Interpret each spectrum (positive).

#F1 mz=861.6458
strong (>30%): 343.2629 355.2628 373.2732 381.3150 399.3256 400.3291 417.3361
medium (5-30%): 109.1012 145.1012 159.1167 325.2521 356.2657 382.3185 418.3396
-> Fragments with one fitting formula: 159.1167 C12H15+, 145.1012 C11H13+, 109.1012 C8H13+. Retention time: 4.5 min.

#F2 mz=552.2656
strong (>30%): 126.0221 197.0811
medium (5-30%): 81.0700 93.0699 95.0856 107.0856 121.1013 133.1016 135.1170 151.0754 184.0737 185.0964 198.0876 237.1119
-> Fragments with one fitting formula: 135.1170 C10H15+, 107.0856 C8H11+, 95.0856 C7H11+, 93.0699 C7H9+, 81.0700 C6H9+. Retention time: 5.0 min.

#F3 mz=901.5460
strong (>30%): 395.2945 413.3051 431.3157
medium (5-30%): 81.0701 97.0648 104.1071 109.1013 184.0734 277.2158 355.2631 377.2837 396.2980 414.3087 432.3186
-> Fragments with one fitting formula: 109.1013 C8H13+, 104.1071 C5H14NO+, 81.0701 C6H9+. Retention time: 4.9 min.

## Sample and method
Species: Mus musculus
MS platform: Q-Exactive
Preparation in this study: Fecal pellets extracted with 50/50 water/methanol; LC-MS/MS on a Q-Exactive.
Extract: 50/50 water/methanol
Dose: 4 weeks
Material: feces
Genotype: LDLR knockout
Time: collection 5
Cage: 9
Medium: high-fat diet
Setting: In chamber
Latitude and longitude as deposited: 32.84 N, 117.26 W
Treatment: intermittent hypoxia (IHH)
Dataset: Mouse Fecal Metabolites
